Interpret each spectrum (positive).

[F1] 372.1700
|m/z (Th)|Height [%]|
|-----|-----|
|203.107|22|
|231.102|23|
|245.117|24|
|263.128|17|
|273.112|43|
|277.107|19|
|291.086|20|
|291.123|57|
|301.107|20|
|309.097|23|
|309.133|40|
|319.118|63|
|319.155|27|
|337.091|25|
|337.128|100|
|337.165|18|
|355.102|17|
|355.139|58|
Reads as metal adduct ion. (p = 0.80). RT = 3.8 min

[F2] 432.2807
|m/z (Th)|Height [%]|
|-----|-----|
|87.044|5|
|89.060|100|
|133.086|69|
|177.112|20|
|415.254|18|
Likely Nonaethylene glycol, OCCOCCOCCOCCOCCOCCOCCOCCOCCO (C18H38O10, [M+NH4]+). Class: Organooxygen compounds. (p = 0.88). RT = 3.9 min.
Chance of each structure for C18H38O10 [M+NH4]+: Nonaethylene glycol, OCCOCCOCCOCCOCCOCCOCCOCCOCCO (88%); not listed (12%)
Assigned peaks: 87.044 = C4H7O2+; 89.060 = C4H9O2+; 133.086 = C6H13O3+; 177.112 = C8H17O4+; 415.254 = C18H39O10+

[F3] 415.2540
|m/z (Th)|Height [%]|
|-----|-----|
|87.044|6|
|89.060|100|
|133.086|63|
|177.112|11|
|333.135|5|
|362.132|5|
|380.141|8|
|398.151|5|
Likely Nonaethylene glycol, OCCOCCOCCOCCOCCOCCOCCOCCOCCO (C18H38O10, [M+H]+). Class: Organooxygen compounds. (p = 0.87). RT = 3.9 min.
Chance of each structure for C18H38O10 [M+H]+: Nonaethylene glycol, OCCOCCOCCOCCOCCOCCOCCOCCOCCO (87%); not listed (13%)
Assigned peaks: 87.044 = C4H7O2+; 89.060 = C4H9O2+; 133.086 = C6H13O3+; 177.112 = C8H17O4+

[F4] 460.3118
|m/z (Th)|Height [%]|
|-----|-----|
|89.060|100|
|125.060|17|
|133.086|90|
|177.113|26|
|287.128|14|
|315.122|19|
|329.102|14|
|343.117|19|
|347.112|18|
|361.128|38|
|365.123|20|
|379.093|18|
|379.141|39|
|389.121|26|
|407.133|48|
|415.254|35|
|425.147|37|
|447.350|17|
C20H46NO10+; most likely C20H42O10 as [M+NH4]+. No structure assigned. Much of the strong signal is not assigned to this ion. RT = 3.9 min

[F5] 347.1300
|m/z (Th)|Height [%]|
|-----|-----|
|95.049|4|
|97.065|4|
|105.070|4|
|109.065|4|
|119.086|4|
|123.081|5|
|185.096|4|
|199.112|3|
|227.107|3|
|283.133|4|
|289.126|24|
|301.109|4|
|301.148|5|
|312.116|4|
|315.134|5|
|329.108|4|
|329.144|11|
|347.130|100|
Fragments with one fitting formula: 123.081 C8H11O+, 119.086 C9H11+, 109.065 C7H9O+, 105.070 C8H9+, 97.065 C6H9O+, 95.049 C6H7O+. RT = 3.9 min

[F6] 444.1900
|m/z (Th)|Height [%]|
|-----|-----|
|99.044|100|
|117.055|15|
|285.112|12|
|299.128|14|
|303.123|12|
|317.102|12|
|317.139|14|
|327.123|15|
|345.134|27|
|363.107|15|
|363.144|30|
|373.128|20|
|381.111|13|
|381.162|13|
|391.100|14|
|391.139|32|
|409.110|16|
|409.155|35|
Fragments with one fitting formula: 117.055 C5H9O3+, 99.044 C5H7O2+. RT = 3.9 min

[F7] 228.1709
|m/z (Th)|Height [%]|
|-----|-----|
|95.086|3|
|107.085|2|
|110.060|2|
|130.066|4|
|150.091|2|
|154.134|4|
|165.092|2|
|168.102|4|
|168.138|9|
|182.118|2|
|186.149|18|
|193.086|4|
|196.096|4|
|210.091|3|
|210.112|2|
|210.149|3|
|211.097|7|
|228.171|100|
Ion formula probably C11H22N3O2+. (p = 0.64). RT = 4.0 min.
Assigned peaks: 95.086 = C7H11+; 107.085 = C8H11+; 110.060 = C6H8NO+; 150.091 = C9H12NO+; 154.134 = C8H16N3+; 168.102 = C9H14NO2+; 168.138 = C10H18NO+; 182.118 = C10H16NO2+; 186.149 = C10H20NO2+; 228.171 = C11H22N3O2+ precursor

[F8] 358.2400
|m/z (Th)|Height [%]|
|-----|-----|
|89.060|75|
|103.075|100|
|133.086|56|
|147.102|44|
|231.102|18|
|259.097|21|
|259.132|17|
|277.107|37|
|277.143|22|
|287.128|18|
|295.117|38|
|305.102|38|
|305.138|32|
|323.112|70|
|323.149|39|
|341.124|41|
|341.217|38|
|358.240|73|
Fragments with one fitting formula: 147.102 C7H15O3+, 133.086 C6H13O3+, 103.075 C5H11O2+, 89.060 C4H9O2+. RT = 4.0 min

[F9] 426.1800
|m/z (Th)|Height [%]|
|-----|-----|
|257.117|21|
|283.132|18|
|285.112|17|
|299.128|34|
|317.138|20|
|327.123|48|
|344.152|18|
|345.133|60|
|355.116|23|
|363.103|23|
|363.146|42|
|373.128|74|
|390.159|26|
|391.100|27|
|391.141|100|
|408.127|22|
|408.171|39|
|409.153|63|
Neutral losses: NH3 to 409.153, 2 H2O to 390.159. RT = 4.0 min

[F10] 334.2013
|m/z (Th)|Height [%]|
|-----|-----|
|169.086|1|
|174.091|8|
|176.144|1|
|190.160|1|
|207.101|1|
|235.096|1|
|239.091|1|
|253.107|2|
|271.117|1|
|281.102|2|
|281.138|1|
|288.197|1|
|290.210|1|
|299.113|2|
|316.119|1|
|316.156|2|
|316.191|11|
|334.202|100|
C19H28NO4+; most likely C19H27NO4 as [M+H]+. No structure assigned. (p = 0.80). RT = 4.0 min.
Assigned peaks: 169.086 = C9H13O3+; 174.091 = C11H12NO+; 176.144 = C12H18N+; 190.160 = C13H20N+; 207.101 = C12H15O3+; 235.096 = C13H15O4+; 288.197 = C18H26NO2+; 316.191 = C19H26NO3+; 334.202 = C19H28NO4+ precursor

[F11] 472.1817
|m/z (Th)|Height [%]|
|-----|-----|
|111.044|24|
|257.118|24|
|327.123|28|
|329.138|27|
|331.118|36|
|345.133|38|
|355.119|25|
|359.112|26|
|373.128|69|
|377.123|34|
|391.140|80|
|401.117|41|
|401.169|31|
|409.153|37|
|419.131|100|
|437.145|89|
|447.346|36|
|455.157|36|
Ion formula C21H30NO11+; adduct and structure open. (p = 0.98). RT = 4.0 min.
Assigned peaks: 111.044 = C6H7O2+; 257.118 = C16H17O3+; 327.123 = C19H19O5+; 329.138 = C19H21O5+; 331.118 = C18H19O6+; 345.133 = C19H21O6+; 355.119 = C20H19O6+; 359.112 = C19H19O7+; 373.128 = C20H21O7+; 377.123 = C19H21O8+; 391.140 = C20H23O8+; 401.169 = C18H27NO9+•; 437.145 = C21H25O10+; 455.157 = C21H27O11+

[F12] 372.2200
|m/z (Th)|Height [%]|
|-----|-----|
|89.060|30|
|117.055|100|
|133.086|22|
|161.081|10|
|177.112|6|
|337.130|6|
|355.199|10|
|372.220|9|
Fragments with one fitting formula: 161.081 C7H13O4+, 133.086 C6H13O3+, 117.055 C5H9O3+, 89.060 C4H9O2+. Candidate ion formulas, none certain: C19H34NO4S+ (60% of fragment height). RT = 4.0 min

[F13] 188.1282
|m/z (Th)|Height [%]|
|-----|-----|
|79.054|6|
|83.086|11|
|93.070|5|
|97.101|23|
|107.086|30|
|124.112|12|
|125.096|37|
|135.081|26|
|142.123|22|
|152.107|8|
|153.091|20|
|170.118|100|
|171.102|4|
[M+H]+ of C9H17NO3; best candidate, uncertain: 9-amino-9-oxononanoic acid, NC(=O)CCCCCCCC(=O)O. (p = 0.53). RT = 4.1 min.
Chance of each structure for C9H17NO3 [M+H]+: 9-amino-9-oxononanoic acid, NC(=O)CCCCCCCC(=O)O (53%); 8-amino-7-oxononanoic acid, CC(N)C(=O)CCCCCC(=O)O (7%); 8-amino-2-methyl-8-oxooctanoic acid, CC(CCCCCC(N)=O)C(=O)O (5%); not listed (35%)
Assigned peaks: 79.054 = C6H7+; 83.086 = C6H11+; 93.070 = C7H9+; 97.101 = C7H13+; 107.086 = C8H11+; 124.112 = C8H14N+; 125.096 = C8H13O+; 135.081 = C9H11O+; 142.123 = C8H16NO+; 152.107 = C9H14NO+; 153.091 = C9H13O2+; 170.118 = C9H16NO2+; 171.102 = C9H15O3+

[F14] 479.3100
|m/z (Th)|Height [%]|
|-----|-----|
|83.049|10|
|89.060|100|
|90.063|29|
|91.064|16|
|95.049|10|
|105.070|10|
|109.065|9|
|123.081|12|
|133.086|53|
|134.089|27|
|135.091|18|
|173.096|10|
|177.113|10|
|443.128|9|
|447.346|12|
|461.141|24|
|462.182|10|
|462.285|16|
Fragments with one fitting formula: 133.086 C6H13O3+, 123.081 C8H11O+, 109.065 C7H9O+, 105.070 C8H9+, 95.049 C6H7O+, 89.060 C4H9O2+, 83.049 C5H7O+. RT = 4.1 min

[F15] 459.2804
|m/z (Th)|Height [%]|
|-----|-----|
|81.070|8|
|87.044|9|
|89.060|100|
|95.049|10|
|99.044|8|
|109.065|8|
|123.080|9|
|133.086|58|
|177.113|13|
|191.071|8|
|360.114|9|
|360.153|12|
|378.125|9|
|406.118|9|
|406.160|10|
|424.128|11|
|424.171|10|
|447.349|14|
Likely decaethylene glycol, OCCOCCOCCOCCOCCOCCOCCOCCOCCOCCO (C20H42O11, [M+H]+). This scan alone may not settle the call. (p = 0.77). RT = 4.1 min.
Chance of each structure for C20H42O11 [M+H]+: decaethylene glycol, OCCOCCOCCOCCOCCOCCOCCOCCOCCOCCO (77%); not listed (23%)
Assigned peaks: 81.070 = C6H9+; 87.044 = C4H7O2+; 89.060 = C4H9O2+; 95.049 = C6H7O+; 99.044 = C5H7O2+; 109.065 = C7H9O+; 123.080 = C8H11O+; 133.086 = C6H13O3+; 177.113 = C8H17O4+; 191.071 = C11H11O3+

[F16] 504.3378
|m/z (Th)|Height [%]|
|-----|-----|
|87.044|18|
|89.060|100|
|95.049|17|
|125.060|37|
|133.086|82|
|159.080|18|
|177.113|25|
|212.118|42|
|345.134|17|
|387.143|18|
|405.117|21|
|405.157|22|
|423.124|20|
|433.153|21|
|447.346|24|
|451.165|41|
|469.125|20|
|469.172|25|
C22H50NO11+; most likely C22H46O11 as [M+NH4]+. No structure assigned. This scan alone may not settle the call. (p = 0.90). RT = 4.1 min.
Assigned peaks: 87.044 = C4H7O2+; 89.060 = C4H9O2+; 95.049 = C6H7O+; 125.060 = C7H9O2+; 133.086 = C6H13O3+; 159.080 = C11H11O+; 177.113 = C8H17O4+

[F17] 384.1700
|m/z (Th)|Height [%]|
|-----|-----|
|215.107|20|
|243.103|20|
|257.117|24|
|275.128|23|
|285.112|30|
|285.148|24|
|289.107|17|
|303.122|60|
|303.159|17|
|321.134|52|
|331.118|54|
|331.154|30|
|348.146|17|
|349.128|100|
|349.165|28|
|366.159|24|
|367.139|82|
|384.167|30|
Reads as metal adduct ion. This scan alone may not settle the call. (p = 0.68). RT = 4.1 min

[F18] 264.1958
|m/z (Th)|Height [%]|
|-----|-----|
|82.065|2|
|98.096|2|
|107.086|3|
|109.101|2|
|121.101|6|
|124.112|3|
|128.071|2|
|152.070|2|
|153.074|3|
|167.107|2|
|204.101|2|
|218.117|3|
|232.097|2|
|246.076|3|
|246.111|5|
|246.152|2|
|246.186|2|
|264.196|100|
Ion formula probably C16H26NO2+. (p = 0.82). RT = 4.1 min.
Assigned peaks: 82.065 = C5H8N+; 98.096 = C6H12N+; 107.086 = C8H11+; 109.101 = C8H13+; 121.101 = C9H13+; 124.112 = C8H14N+; 128.071 = C6H10NO2+; 152.070 = C8H10NO2+; 167.107 = C10H15O2+; 246.186 = C16H24NO+; 264.196 = C16H26NO2+ precursor

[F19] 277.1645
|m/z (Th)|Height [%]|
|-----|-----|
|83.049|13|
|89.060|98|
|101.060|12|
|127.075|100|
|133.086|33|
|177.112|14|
C13H25O6+; most likely C13H24O6 as [M+H]+. No structure assigned. (p = 0.71). RT = 4.1 min.
Assigned peaks: 83.049 = C5H7O+; 89.060 = C4H9O2+; 101.060 = C5H9O2+; 127.075 = C7H11O2+; 133.086 = C6H13O3+; 177.112 = C8H17O4+

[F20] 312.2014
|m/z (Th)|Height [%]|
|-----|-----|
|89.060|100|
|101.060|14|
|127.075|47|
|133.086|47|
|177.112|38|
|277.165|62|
C13H30NO7+; most likely C13H26O7 as [M+NH4]+. No structure assigned. (p = 0.78). RT = 4.1 min.
Assigned peaks: 89.060 = C4H9O2+; 101.060 = C5H9O2+; 127.075 = C7H11O2+; 133.086 = C6H13O3+; 177.112 = C8H17O4+; 277.165 = C13H25O6+

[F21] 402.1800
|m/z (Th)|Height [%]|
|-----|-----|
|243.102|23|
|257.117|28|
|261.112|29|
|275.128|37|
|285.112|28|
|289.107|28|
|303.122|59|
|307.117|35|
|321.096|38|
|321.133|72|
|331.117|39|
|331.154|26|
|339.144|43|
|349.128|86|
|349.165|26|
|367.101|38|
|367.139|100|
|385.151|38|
Probably not a sample metabolite as such: calcium adduct ion, CaC17H32NO7+. (p = 0.85). RT = 4.1 min

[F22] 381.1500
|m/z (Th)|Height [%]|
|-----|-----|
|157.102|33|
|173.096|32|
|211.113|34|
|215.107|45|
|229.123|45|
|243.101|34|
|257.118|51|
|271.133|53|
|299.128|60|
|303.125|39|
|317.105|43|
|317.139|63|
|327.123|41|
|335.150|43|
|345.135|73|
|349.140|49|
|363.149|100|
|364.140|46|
Fragments with one fitting formula: 157.102 C12H13+. RT = 4.2 min

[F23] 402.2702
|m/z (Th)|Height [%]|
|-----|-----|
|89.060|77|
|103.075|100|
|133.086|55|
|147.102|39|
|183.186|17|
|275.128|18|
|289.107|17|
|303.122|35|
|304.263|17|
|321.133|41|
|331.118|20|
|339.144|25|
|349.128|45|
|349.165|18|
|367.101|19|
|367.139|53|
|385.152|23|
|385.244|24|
[M+NH4]+ of C17H36O9; a weak lead is COCCOCCOCCOCCOCCOCCOCCOCCO or something close to it. Much of the strong signal is not assigned to this ion. RT = 4.2 min

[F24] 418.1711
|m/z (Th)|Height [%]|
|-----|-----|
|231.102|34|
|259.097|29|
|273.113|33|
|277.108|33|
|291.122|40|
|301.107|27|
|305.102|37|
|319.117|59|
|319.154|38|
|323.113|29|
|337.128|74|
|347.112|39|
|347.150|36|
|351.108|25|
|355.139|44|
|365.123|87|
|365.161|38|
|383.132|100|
C18H28NO10+; most likely C18H24O10 as [M+NH4]+. No structure assigned. (p = 0.93). RT = 4.2 min.
Assigned peaks: 259.097 = C15H15O4+; 273.113 = C16H17O4+; 277.108 = C15H17O5+; 291.122 = C16H19O5+; 301.107 = C17H17O5+; 305.102 = C16H17O6+; 319.117 = C17H19O6+; 323.113 = C16H19O7+; 337.128 = C17H21O7+; 347.112 = C18H19O7+; 351.108 = C17H19O8+; 355.139 = C17H23O8+; 365.123 = C18H21O8+

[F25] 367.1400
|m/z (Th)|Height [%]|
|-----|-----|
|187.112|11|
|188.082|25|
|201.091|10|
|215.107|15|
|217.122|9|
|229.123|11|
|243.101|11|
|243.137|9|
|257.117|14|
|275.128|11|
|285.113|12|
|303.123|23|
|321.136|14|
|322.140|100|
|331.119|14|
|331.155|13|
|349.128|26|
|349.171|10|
C18H23O8+; most likely C18H22O8 as [M+H]+. No structure assigned. (p = 0.91). RT = 4.3 min.
Assigned peaks: 187.112 = C13H15O+; 201.091 = C13H13O2+; 215.107 = C14H15O2+; 217.122 = C14H17O2+; 229.123 = C15H17O2+; 243.101 = C15H15O3+; 243.137 = C16H19O2+; 257.117 = C16H17O3+; 275.128 = C16H19O4+; 285.113 = C17H17O4+; 303.123 = C17H19O5+; 331.119 = C18H19O6+; 349.128 = C18H21O7+

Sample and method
Source given for the study: environmental samples
Acquired on: Q Exactive
Study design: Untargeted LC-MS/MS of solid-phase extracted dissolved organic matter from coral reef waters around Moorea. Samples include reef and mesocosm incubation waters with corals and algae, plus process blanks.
Setting: coral reef, Moorea
Material: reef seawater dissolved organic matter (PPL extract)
Extract: solid-phase extraction (PPL)
Dataset: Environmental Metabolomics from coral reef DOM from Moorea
